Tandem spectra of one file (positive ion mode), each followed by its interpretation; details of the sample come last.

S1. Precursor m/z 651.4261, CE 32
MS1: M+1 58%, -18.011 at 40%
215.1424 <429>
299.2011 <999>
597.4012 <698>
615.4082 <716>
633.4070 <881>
Best ion formula, uncertain: C40H59O7+. tR 14.6 min.

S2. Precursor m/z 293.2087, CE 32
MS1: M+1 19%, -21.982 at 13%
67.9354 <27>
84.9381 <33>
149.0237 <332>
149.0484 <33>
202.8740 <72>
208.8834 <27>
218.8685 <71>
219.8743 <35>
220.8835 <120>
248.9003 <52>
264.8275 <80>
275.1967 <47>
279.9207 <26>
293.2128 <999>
Likely inorganic or metal-containing ion. This scan alone may not settle the call. Estimated probability 0.78. tR 14.6 min.

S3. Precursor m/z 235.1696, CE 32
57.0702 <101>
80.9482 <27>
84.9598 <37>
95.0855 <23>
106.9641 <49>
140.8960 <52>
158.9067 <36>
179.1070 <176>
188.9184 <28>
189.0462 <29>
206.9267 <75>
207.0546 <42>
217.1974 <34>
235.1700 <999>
Best ion formula, uncertain: C15H23O2+. The spectrum may be mixed. tR 14.6 min.

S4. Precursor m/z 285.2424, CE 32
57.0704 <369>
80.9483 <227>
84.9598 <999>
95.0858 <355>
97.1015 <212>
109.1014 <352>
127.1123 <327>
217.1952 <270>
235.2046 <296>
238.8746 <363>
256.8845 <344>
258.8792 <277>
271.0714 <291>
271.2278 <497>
Likely formula C17H32O3 ([M+H]+, ion C17H33O3+). Estimated probability 0.86. The spectrum may be mixed. tR 14.6 min.
Peaks: 57.0704 C4H9+; 95.0858 C7H11+; 97.1015 C7H13+; 109.1014 C8H13+; 127.1123 C8H15O+; 217.1952 C16H25+ (loss of CH8O3); 271.2278 C16H31O3+ (loss of CH2)

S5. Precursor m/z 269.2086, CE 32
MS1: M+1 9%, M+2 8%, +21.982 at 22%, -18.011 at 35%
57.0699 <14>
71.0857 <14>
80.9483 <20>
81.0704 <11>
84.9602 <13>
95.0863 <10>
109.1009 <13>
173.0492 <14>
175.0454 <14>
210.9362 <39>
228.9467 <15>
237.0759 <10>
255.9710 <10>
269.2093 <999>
By mass alone: 71.0857 C5H11+, 57.0699 C4H9+. Formula: undetermined. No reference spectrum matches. tR 14.6 min.

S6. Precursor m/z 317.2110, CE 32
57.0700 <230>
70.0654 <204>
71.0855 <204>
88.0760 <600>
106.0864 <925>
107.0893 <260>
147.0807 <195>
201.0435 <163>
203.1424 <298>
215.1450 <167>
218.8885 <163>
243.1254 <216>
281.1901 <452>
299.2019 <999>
Mass differences fit 2 H2O to 281.1901. By mass alone: 106.0864 C4H12NO2+, 88.0760 C4H10NO+, 71.0855 C5H11+, 70.0654 C4H8N+, 57.0700 C4H9+. Formula: undetermined. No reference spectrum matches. The spectrum may be mixed. tR 14.6 min.

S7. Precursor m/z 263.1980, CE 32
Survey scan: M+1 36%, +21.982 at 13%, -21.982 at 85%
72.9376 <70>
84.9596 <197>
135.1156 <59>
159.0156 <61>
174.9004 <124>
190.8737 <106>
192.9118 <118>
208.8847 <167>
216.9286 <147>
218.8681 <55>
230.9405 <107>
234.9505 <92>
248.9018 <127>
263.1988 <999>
Likely inorganic or metal-containing ion. Estimated probability 0.80. tR 14.6 min.

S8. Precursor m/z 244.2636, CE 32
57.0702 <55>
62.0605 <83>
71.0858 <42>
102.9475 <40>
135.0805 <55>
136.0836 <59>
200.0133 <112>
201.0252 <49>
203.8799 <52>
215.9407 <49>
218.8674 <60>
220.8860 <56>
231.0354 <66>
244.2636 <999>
Likely formula C15H33NO ([M+H]+, ion C15H34NO+). The spectrum may be mixed. tR 14.6 min.

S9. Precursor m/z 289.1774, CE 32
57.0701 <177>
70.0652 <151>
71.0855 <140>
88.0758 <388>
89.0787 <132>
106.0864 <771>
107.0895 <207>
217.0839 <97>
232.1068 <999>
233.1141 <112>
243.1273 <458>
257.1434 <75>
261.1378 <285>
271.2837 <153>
By mass alone: 106.0864 C4H12NO2+, 88.0758 C4H10NO+, 71.0855 C5H11+, 70.0652 C4H8N+, 57.0701 C4H9+. Formula: undetermined. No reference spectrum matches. The spectrum may be mixed. tR 14.6 min.

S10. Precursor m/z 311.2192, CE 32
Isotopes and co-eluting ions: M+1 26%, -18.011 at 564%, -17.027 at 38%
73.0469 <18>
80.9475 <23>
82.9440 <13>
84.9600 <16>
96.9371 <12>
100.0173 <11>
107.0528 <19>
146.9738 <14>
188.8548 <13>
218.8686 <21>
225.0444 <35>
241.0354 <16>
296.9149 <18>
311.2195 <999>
Best ion formula, uncertain: C16H32NaO4+. This scan alone may not settle the call. tR 14.6 min.

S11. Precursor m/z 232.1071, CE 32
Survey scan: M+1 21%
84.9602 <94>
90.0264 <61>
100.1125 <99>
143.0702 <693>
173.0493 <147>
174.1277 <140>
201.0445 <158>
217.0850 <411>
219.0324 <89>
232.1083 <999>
By mass alone: 100.1125 C6H14N+. Formula: undetermined. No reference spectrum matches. tR 14.6 min.

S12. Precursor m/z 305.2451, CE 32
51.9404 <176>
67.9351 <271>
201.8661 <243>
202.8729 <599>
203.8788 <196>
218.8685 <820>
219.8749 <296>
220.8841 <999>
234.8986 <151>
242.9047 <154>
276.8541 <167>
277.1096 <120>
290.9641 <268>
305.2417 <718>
The ion is C18H34NaO2+. Another ion of the same compound would help confirm this. Some main peaks are unassigned, so the spectrum may be mixed. The spectrum may be mixed. tR 14.7 min.

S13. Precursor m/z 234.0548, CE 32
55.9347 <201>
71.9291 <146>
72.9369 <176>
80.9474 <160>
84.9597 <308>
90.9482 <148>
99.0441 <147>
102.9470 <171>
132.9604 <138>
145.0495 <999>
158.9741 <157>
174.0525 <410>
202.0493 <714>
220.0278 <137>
By mass alone: 99.0441 C5H7O2+. Formula: undetermined. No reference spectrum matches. tR 14.7 min.

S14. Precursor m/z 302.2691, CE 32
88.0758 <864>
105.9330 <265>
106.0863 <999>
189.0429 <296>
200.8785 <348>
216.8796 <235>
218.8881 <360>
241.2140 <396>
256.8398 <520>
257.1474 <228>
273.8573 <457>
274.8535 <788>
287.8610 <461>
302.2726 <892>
The ion is C17H36NO3+. This scan alone may not settle the call. The spectrum may be mixed. tR 14.7 min.

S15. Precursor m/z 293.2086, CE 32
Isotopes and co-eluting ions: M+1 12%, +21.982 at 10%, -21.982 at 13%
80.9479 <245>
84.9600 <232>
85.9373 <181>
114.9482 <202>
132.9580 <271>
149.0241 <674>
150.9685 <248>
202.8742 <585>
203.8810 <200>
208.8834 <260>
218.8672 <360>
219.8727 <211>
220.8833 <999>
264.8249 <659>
Likely inorganic or metal-containing ion. Estimated probability 0.80. tR 14.7 min.

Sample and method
Sample origin: Homo sapiens
Acquired on: Thermo Q Exactive HF-X Orbitrap
Study design: Pilot study testing the feasibility of untargeted metabolomics on human seminal plasma from a cohort on environmental effects on sperm and development. Samples are grouped by semen quality and live birth outcome, alongside NIST plasma reference material and pooled QC samples.
Clinical group: low semen quality
Birth outcome: Not-live birth
Material: seminal plasma
This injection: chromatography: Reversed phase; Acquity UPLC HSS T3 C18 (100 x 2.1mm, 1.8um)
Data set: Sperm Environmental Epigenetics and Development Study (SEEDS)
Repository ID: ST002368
